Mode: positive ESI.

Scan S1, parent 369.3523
369.352(100) [precursor]; 147.117(81) [C11H15+]; 161.135(76);
95.086(72) [C7H11+]; 109.101(60) [C8H13+]; 135.117(59) [C10H15+];
81.070(47) [C6H9+]; 83.086(33) [C6H11+]; 123.117(32) [C9H15+];
175.148(31) [C13H19+]; 149.133(27) [C11H17+]; 97.102(25) [C7H13+];
71.086(24) [C5H11+]; 69.070(24) [C5H9+]; 133.102(23) [C10H13+];
57.070(23) [C4H9+]; 227.127(21); 243.210(20) [C18H27+];
121.103(19); 107.086(19) [C8H11+]; 189.167(19);
215.179(19) [C16H23+]
Assignment: Tentatively 5-beta-cholestan-3-beta,6-beta-diol, CC(C)CCCC(C)C1CCC2C3CC(O)C4CC(O)CCC4(C)C3CCC12C or a related isomer (C27H48O2, [M+H-2H2O]+). Class: Steroids and steroid derivatives. Estimated probability 0.67. Elutes at 4.3 min.
Chance of each structure: 0.30 Cholesterol, CC(C)CCCC(C)C1CCC2C3CC=C4CC(O)CCC4(C)C3CCC12C as [M+H-H2O]+; 0.05 5-beta-cholestan-3-beta,6-beta-diol, CC(C)CCCC(C)C1CCC2C3CC(O)C4CC(O)CCC4(C)C3CCC12C as [M+H-2H2O]+; 0.65 other

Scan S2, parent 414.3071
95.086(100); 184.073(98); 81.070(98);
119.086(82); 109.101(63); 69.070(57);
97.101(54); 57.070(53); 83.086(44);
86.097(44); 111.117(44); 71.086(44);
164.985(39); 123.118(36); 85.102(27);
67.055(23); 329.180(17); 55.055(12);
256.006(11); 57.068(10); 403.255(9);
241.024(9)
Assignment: Small ions: 119.086 C9H11+, 111.117 C8H15+, 109.101 C8H13+, 97.101 C7H13+, 95.086 C7H11+, 86.097 C5H12N+, 85.102 C6H13+, 83.086 C6H11+, 81.070 C6H9+, 71.086 C5H11+, 69.070 C5H9+, 67.055 C5H7+, 57.070 C4H9+, 55.055 C4H7+. No formula scored well. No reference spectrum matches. Elutes at 6.0 min.

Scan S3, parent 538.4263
104.107(100) [C5H14NO+]; 184.074(17) [C5H15NO4P+]; 86.096(11) [C5H12N+];
538.424(10) [precursor]; 105.110(5); 125.000(5) [C2H6O4P+];
282.278(4) [C18H36NO+]; 60.081(4) [C3H10N+]
Assignment: Likely formula C28H60NO6P ([M+H]+, ion C28H61NO6P+). Estimated probability 0.87. Elutes at 5.2 min.

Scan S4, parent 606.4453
184.074(100) [C5H15NO4P+]; 104.107(83) [C5H14NO+]; 86.096(18) [C5H12N+];
606.449(7) [precursor]; 125.000(6) [C2H6O4P+]; 185.077(6);
60.081(5) [C3H10N+]; 105.110(4); 588.441(3)
Assignment: Probably LPC 24:1, C32H64NO7P, as [M+H]+. Estimated probability 0.76. Elutes at 5.7 min.

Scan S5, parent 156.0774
110.071(100) [C5H8N3+]; 69.045(51) [C3H5N2+]; 111.092(31);
114.103(30); 97.076(27) [C5H9N2+]; 98.096(26);
138.105(19); 87.055(17) [C3H7N2O+]; 139.125(17);
70.065(16) [C4H8N+]; 85.076(15) [C4H9N2+]; 112.088(15);
72.081(13) [C4H10N+]; 140.120(13); 113.109(11);
59.061(11) [C2H7N2+]; 87.092(11); 112.113(8);
58.066(8) [C3H8N+]; 56.050(8) [C3H6N+]; 83.061(7) [C4H7N2+];
114.068(7)
Assignment: [M+H]+ of C6H9N3O2; best candidate, uncertain: histidine, NC(Cc1c[nH]cn1)C(=O)O. Estimated probability 0.63. Elutes at 7.5 min.
Chance of each structure for C6H9N3O2 [M+H]+: 0.63 histidine, NC(Cc1c[nH]cn1)C(=O)O; 0.37 other

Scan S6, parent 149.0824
67.029(100) [C3H3N2+]; 149.082(11) [precursor]; 108.068(11) [C6H8N2+•];
111.079(8); 109.076(5) [C6H9N2+]; 122.071(5) [C6H8N3+];
107.060(5) [C6H7N2+]; 110.071(4) [C5H8N3+]; 68.033(4);
108.056(4); 68.050(3); 81.045(3);
110.084(2)
Assignment: Likely formula C7H8N4 ([M+H]+, ion C7H9N4+). Estimated probability 0.80. Elutes at 7.6 min.
Chance of each structure for C7H8N4 [M+H]+: 0.22 (2,6-dimethylpyrimidin-4-yl)cyanamide, Cc1cc(NC#N)nc(C)n1; 0.14 (4,6-Dimethylpyrimidin-2-yl)cyanamide, Cc1cc(C)nc(NC#N)n1; 0.10 5,7-dimethyl-[1,2,4]triazolo[1,5-a]pyrimidine, Cc1cc(C)n2ncnc2n1; 0.54 other

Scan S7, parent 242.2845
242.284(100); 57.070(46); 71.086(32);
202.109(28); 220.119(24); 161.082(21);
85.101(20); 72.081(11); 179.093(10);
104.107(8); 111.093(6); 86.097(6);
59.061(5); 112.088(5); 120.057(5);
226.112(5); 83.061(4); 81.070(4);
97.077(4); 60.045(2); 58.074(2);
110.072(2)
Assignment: Ion formula C16H36N+; adduct and structure open. Elutes at 5.1 min.

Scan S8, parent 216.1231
216.124(100) [precursor]; 134.071(97) [C7H8N3+]; 175.098(82) [C9H11N4+];
194.018(53); 176.108(49); 176.095(44);
136.089(33); 135.068(31); 95.060(29) [C5H7N2+];
173.085(27); 107.060(25) [C6H7N2+]; 122.071(24) [C6H8N3+];
149.084(23); 174.091(22) [C9H10N4+•]; 97.076(21) [C5H9N2+];
110.072(20) [C5H8N3+]; 81.045(20) [C4H5N2+]; 180.077(19);
130.967(19); 124.087(18) [C6H10N3+]; 148.089(18);
83.060(17) [C4H7N2+]
Assignment: Ion formula probably C11H14N5+. A better scan would help confirm this. Estimated probability 0.83. Elutes at 7.3 min.

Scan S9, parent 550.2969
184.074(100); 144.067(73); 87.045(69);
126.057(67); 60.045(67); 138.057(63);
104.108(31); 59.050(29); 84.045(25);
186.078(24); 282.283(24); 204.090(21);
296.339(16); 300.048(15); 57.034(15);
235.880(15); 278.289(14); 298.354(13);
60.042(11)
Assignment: Small ions: 104.108 C5H14NO+, 87.045 C4H7O2+, 84.045 C4H6NO+, 60.045 C2H6NO+, 59.050 C3H7O+, 57.034 C3H5O+. Commonly read as 104.108 (choline), 84.045 (glutamate or glutamine fragment), though other structures fit. No formula scored well. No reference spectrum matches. Elutes at 6.0 min.

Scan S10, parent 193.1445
136.087(100) [C7H10N3+]; 110.071(95) [C5H8N3+]; 111.093(87);
151.100(82); 112.087(78) [C5H10N3+]; 177.116(71);
150.103(48) [C8H12N3+]; 109.076(48) [C6H9N2+]; 83.060(43) [C4H7N2+];
149.082(43) [C7H9N4+]; 153.113(42) [C7H13N4+]; 85.076(40) [C4H9N2+];
124.087(38) [C6H10N3+]; 95.060(36) [C5H7N2+]; 97.077(35) [C5H9N2+];
193.148(35); 59.061(34) [C2H7N2+]; 134.073(34);
152.120(32); 111.080(32); 122.072(30) [C6H8N3+];
70.066(29) [C4H8N+]
Assignment: Ion formula probably C10H17N4+. The call may need more than this one scan. Estimated probability 0.54. Elutes at 7.5 min.

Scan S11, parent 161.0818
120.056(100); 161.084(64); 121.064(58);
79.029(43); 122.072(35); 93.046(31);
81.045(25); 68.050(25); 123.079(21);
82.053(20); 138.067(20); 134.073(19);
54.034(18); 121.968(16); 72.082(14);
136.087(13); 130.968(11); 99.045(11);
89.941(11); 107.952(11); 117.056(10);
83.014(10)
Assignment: Candidate ion formulas, none certain: C8H9N4+ (score 0.81, explains 62%). If right, neutral C8H8N4, [M+H]+. Assuming C8H9N4+: fragments: 122.072 C6H8N3+, 120.056 C6H6N3+, 93.046 C5H5N2+, 81.045 C4H5N2+, 79.029 C4H3N2+, 68.050 C4H6N+, 54.034 C3H4N+. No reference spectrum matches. Elutes at 4.6 min.

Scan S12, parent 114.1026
72.081(100) [C4H10N+]; 83.061(95) [C4H7N2+]; 70.065(56) [C4H8N+];
114.103(43) [precursor]; 96.081(23); 71.061(18) [C3H7N2+];
97.076(17) [C5H9N2+]; 91.001(15); 55.055(15) [C4H7+];
54.034(12) [C3H4N+]; 73.076(11) [C3H9N2+]; 98.060(10);
92.000(9); 56.050(9) [C3H6N+]; 98.096(8);
84.064(8); 58.066(7) [C3H8N+]; 74.060(6);
72.937(6); 68.050(5) [C4H6N+]; 72.045(5);
86.060(5)
Assignment: Likely formula C5H11N3 ([M+H]+, ion C5H12N3+). Estimated probability 0.89. Elutes at 4.7 min.

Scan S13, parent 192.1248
192.125(100) [precursor]; 151.098(87) [C7H11N4+]; 110.071(59) [C5H8N3+];
176.108(50); 109.076(50) [C6H9N2+]; 111.092(48) [C6H11N2+];
124.087(43) [C6H10N3+]; 150.105(41); 111.079(36);
134.071(33) [C7H8N3+]; 175.098(29) [C9H11N4+]; 149.084(27);
135.081(27); 152.107(27); 112.087(27) [C5H10N3+];
72.081(24) [C4H10N+]; 148.089(23); 83.060(22) [C4H7N2+];
122.071(20) [C6H8N3+]; 136.087(19) [C7H10N3+]; 97.076(19) [C5H9N2+];
176.120(18)
Assignment: Ion formula probably C9H14N5+. Estimated probability 0.65. Elutes at 5.1 min.

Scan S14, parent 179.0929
137.083(100) [C6H9N4+]; 95.060(24) [C5H7N2+]; 179.093(16) [precursor];
138.086(7); 120.056(6) [C6H6N3+]; 68.050(4) [C4H6N+];
110.071(3); 96.056(3); 161.082(3);
139.098(3); 97.076(2); 136.087(2);
138.102(2)
Assignment: Likely formula C8H10N4O ([M+H]+, ion C8H11N4O+). Estimated probability 0.84. Elutes at 4.8 min.

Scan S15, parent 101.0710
59.061(100) [C2H7N2+]; 60.045(18) [C2H6NO+]; 56.050(14) [C3H6N+];
101.071(14) [precursor]; 72.081(10); 58.066(7) [C3H8N+];
84.081(6); 83.060(5) [C4H7N2+]; 74.060(4);
55.055(3); 84.044(2); 60.064(2);
56.965(2); 58.053(2)
Assignment: Likely formula C4H8N2O ([M+H]+, ion C4H9N2O+). Estimated probability 0.80. Elutes at 5.1 min.
Chance of each structure for C4H8N2O [M+H]+: 0.10 N-(1-aminoethylidene)acetamide, CC(=O)N=C(C)N; 0.05 N-(methyliminomethyl)acetamide, CN=CNC(C)=O; 0.85 other

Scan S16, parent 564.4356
104.107(100) [C5H14NO+]; 184.074(33) [C5H15NO4P+]; 86.097(14) [C5H12N+];
564.439(9) [precursor]; 125.000(6) [C2H6O4P+]; 105.110(5);
60.081(5) [C3H10N+]; 95.086(3); 69.070(3);
81.070(3); 97.102(3); 83.086(3);
265.252(2); 339.296(2)
Assignment: Likely formula C30H62NO6P ([M+H]+, ion C30H63NO6P+). Estimated probability 0.92. Elutes at 5.3 min.

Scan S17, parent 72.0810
72.081(100) [precursor]; 55.055(84) [C4H7+]; 57.058(25);
56.050(12) [C3H6N+]; 56.058(5); 55.018(3)
Assignment: Likely formula C4H9N ([M+H]+, ion C4H10N+). Estimated probability 0.86. Elutes at 5.1 min.

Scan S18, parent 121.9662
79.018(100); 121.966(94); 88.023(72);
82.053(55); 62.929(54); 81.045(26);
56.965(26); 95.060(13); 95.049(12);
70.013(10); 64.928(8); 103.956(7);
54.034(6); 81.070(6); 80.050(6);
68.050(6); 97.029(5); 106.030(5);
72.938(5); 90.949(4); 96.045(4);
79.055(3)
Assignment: No formula scored well. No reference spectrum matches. Elutes at 5.3 min.

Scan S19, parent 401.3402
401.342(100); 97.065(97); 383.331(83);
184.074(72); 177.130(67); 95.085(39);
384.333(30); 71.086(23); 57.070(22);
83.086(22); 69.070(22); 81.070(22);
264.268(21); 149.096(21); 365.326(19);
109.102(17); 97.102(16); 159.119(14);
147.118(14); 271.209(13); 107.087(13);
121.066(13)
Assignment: Losses from the precursor: H2O to 383.331. Small ions: 109.102 C8H13+, 97.102 C7H13+, 95.085 C7H11+, 83.086 C6H11+, 81.070 C6H9+, 71.086 C5H11+, 69.070 C5H9+, 57.070 C4H9+. No formula scored well. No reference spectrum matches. Elutes at 6.0 min.

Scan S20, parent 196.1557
179.093(100); 137.082(86) [C6H9N4+]; 112.087(75) [C5H10N3+];
111.092(73) [C6H11N2+]; 138.105(69); 155.093(60);
110.071(56) [C5H8N3+]; 85.076(52) [C4H9N2+]; 179.132(51);
196.156(47) [precursor]; 151.098(45) [C7H11N4+]; 70.066(44) [C4H8N+];
113.107(44) [C6H13N2+]; 174.995(43); 113.082(43) [C4H9N4+];
97.076(40) [C5H9N2+]; 155.129(37) [C7H15N4+]; 114.103(37) [C5H12N3+];
153.115(36); 72.081(29) [C4H10N+]; 137.109(21);
59.061(21) [C2H7N2+]
Assignment: Ion formula probably C9H18N5+. Estimated probability 0.88. Elutes at 6.5 min.

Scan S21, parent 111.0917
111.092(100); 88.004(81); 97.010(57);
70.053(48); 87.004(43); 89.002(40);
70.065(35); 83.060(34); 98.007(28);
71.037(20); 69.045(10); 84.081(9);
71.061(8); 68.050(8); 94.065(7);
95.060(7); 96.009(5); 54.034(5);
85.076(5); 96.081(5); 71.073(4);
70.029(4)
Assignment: Ion formula C6H11N2+; adduct and structure open. Elutes at 4.5 min.

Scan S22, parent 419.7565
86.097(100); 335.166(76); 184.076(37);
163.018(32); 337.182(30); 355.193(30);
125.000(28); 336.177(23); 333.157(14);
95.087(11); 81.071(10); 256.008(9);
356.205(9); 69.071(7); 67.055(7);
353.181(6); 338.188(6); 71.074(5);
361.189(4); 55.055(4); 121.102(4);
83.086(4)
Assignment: Small ions: 95.087 C7H11+, 86.097 C5H12N+, 81.071 C6H9+, 69.071 C5H9+, 67.055 C5H7+. Commonly read as 86.097 (leucine or isoleucine immonium), though other structures fit. No formula scored well. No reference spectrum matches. Elutes at 6.0 min.

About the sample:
Organism or sample type: Mus musculus
Mass spectrometer: Q-Exactive
Study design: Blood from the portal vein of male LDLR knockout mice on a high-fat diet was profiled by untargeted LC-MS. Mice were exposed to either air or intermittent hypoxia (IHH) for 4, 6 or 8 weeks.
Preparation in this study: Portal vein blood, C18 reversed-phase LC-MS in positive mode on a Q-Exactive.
Sample metadata: method: C18 reversed-phase, positive mode, Q-Exactive; medium: high-fat diet; treatment: intermittent hypoxia (IHH); latitude and longitude as deposited: 32.84 N, 117.26 W; time: 6 weeks; material: portal vein blood; genotype: LDLR knockout
Study: Mouse Blood Metabolites
